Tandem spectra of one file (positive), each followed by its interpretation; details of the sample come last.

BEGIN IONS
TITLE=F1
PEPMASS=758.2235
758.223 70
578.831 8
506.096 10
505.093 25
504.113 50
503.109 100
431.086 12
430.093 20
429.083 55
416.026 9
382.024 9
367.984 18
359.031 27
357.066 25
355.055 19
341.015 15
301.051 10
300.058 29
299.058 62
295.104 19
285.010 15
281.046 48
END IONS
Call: Reads as siloxane background ion. Confidence 0.95. Elutes at 2419 s.

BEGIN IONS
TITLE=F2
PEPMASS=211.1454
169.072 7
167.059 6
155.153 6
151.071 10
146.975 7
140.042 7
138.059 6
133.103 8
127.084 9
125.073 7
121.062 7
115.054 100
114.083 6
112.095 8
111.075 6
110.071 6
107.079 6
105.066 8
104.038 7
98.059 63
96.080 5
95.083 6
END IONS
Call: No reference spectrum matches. Formula candidates: C11H19N2O2+ (score 0.21, explains 51%). Small ions: 155.153 C9H19N2+. Elutes at 2421 s.

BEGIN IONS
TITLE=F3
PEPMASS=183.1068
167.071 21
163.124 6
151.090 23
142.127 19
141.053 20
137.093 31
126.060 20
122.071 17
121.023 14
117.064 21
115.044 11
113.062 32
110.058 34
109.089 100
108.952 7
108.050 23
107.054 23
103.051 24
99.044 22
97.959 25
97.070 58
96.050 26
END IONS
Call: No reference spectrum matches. No formula scored well. Neutral losses: C5H8 to 115.044. Small ions: 117.064 C4H9N2O2+. Elutes at 2423 s.

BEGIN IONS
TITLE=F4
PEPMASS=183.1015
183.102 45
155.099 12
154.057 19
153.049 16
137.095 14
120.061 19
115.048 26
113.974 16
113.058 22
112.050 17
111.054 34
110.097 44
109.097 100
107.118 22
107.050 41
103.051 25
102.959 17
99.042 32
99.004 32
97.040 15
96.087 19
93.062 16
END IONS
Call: Tentative composition C10H15O3+. Some main peaks are unassigned, so the spectrum may be mixed. Elutes at 2427 s.

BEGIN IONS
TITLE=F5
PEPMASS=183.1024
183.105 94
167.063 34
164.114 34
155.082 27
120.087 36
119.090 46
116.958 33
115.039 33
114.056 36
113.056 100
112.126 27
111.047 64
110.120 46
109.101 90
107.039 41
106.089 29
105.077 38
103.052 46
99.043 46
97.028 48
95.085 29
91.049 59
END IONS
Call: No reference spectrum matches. No formula scored well. Neutral losses: C5H8 to 115.039, C2H2O3 to 109.101. Small ions: 114.056 C5H8NO2+. Elutes at 2431 s.

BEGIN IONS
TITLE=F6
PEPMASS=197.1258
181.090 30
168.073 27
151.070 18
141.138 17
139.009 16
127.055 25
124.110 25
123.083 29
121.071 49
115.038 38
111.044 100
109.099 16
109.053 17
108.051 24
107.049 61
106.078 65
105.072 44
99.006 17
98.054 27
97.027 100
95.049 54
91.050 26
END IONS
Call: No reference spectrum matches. No formula scored well. Small ions: 141.138 C8H17N2+. Elutes at 2432 s.

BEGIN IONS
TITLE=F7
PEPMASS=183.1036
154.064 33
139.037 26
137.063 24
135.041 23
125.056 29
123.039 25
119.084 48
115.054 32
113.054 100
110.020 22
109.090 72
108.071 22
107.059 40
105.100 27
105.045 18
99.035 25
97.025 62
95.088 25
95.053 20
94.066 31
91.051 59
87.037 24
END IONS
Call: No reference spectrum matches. No formula scored well. Neutral losses: C2H5NO2 to 108.071. Elutes at 2443 s.

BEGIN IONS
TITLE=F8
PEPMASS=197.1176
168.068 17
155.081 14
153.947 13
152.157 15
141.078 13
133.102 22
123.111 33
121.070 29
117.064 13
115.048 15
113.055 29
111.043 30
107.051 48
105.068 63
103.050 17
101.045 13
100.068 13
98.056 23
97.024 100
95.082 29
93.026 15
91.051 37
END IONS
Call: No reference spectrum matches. No formula scored well. Neutral losses: CH2O2 + H2O to 133.102. Elutes at 2466 s.

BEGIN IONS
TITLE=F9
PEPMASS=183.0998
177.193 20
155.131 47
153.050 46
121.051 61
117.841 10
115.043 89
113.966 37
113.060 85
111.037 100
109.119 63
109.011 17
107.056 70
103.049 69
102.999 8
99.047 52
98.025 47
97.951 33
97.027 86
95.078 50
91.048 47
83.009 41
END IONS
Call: Tentative composition C10H15O3+. This scan alone may not settle the call. Some main peaks are unassigned, so the spectrum may be mixed. Elutes at 2486 s.

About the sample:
Source: Bacteria (unidentified marine isolate)
Acquired on: micrOTOF-Q II
Preparation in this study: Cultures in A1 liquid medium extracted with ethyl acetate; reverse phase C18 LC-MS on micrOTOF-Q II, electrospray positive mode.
Sample: extract: ethyl acetate; method: C18 reverse phase, ESI positive, micrOTOF-Q II; material: bacterial culture extract; insecticidal activity class: C; medium: A1 liquid medium
Project: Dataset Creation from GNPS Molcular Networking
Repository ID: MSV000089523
